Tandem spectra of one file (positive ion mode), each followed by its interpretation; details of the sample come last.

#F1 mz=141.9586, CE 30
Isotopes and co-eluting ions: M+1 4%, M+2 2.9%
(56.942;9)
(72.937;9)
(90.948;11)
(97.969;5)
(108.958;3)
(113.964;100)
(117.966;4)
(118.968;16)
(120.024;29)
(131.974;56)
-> Reads as inorganic or metal-containing ion. Retention 1.7 min.

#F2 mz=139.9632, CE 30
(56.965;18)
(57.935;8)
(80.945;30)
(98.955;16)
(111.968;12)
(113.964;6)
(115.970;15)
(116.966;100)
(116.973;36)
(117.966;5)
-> Reads as inorganic or metal-containing ion. The spectrum may be mixed. Retention 1.7 min.

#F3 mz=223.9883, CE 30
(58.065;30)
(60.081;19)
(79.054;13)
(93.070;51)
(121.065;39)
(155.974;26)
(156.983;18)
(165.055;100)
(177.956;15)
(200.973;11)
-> Not annotated. The spectrum may be mixed. Retention 1.7 min.

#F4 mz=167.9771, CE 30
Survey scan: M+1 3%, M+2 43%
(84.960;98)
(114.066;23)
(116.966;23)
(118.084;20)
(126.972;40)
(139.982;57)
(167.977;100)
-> Reads as inorganic or metal-containing ion. Retention 1.8 min.

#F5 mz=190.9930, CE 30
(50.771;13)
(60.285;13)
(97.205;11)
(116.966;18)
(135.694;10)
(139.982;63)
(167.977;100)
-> Reads as inorganic or metal-containing ion. Retention 1.8 min.

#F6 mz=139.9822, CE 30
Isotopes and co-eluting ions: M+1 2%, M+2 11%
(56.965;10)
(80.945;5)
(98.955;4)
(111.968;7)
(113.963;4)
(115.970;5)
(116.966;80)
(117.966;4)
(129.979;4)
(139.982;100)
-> Reads as inorganic or metal-containing ion. A better scan would help confirm this. Retention 1.8 min.

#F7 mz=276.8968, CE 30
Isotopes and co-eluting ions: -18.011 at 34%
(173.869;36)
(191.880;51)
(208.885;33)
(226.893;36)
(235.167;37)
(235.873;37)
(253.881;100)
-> Reads as inorganic or metal-containing ion. Retention 1.8 min.

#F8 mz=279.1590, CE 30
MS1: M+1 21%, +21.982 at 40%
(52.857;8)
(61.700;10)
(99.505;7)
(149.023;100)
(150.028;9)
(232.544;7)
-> C16H23O4+; most likely C16H22O4 as [M+H]+. No structure assigned. Likely class: Benzene and substituted derivatives. A better scan would help confirm this. Retention 1.8 min.
Ranked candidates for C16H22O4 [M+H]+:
  Dibutyl phthalate, CCCCOC(=O)c1ccccc1C(=O)OCCCC, p=0.37
  Diisobutyl phthalate, CC(C)COC(=O)c1ccccc1C(=O)OCC(C)C, p=0.05
  not listed, p=0.58
Peak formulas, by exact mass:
  149.023 = C8H5O3+ (C8H18O lost)

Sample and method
MS platform: Thermo Orbitrap Exploris 120
Study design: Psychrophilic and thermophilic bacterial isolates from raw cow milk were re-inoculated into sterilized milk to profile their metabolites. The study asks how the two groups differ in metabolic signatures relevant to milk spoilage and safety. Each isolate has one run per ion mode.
Group: thermophile
Material: sterilized milk culture
Treatment: thermophilic isolate inoculated, 55 C for 48 hours
Strain: isolate ER1
Method: positive ion mode
Project: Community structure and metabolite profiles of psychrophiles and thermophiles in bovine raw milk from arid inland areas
